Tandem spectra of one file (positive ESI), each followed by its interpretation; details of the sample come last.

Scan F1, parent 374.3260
67.0546/245 <C5H7+>
69.0701/268 <C5H9+>
81.0699/417 <C6H9+>
83.0856/181 <C6H11+>
90.9765/198
93.0698/233 <C7H9+>
95.0855/436 <C7H11+>
107.0853/191 <C8H11+>
109.1011/361 <C8H13+>
121.1009/219
123.0440/1000 <C7H7O2+>
149.0598/486
149.0961/407 <C10H13O+>
163.0753/852
279.2309/265 <C18H31O2+ (loss of C3H13NO2)>
331.1352/185
333.1508/598
355.2630/218
ID: Ion C21H44NO4+, likely [M+NH4]+ of C21H40O4; structure open. Retention time: 5.2 min.

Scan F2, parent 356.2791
67.0545/157 <C5H7+>
69.0703/156 <C5H9+>
81.0700/417 <C6H9+>
83.0856/94 <C6H11+>
93.0697/246 <C7H9+>
95.0855/311 <C7H11+>
107.0853/218 <C8H11+>
109.1012/319 <C8H13+>
119.0853/204 <C9H11+>
121.1008/221
125.0959/194 <C8H13O+>
133.1008/163 <C10H13+>
135.1169/226 <C10H15+>
147.1163/178 <C11H15+>
149.0963/150 <C10H13O+>
308.9000/236
315.1925/1000
316.1959/154
ID: Ion C20H38NO4+, likely [M+NH4]+ of C20H34O4; structure open. Class: Prenol lipids. Retention time: 5.1 min.

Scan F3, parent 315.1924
57.0339/35 <C3H5O+>
67.0545/43 <C5H7+>
69.0701/31 <C5H9+>
71.0858/39 <C5H11+>
75.0442/29 <C3H7O2+>
76.0396/80
81.0700/56 <C6H9+>
83.0855/37 <C6H11+>
95.0856/54 <C7H11+>
105.0336/52 <C7H5O+>
109.1010/42 <C8H13+>
121.1008/34
135.1167/43 <C10H15+ (loss of C8H13NaO3)>
149.0596/347 <C9H9O2+ (loss of C9H19NaO)>
150.0630/35
278.2188/28
279.2317/52
315.1927/1000 <C18H28NaO3+ precursor>
ID: Ion C18H28NaO3+, likely [M+Na]+ of C18H28O3; structure open. A better scan would help confirm this. Retention time: 5.1 min.

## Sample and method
Sample origin: Mus musculus
MS platform: Q Exactive
Material: feces
Strain: C57BL/6N
Method: C18 UHPLC, Q Exactive, positive mode
Title: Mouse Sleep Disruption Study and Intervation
Tags: Sleep Disruption
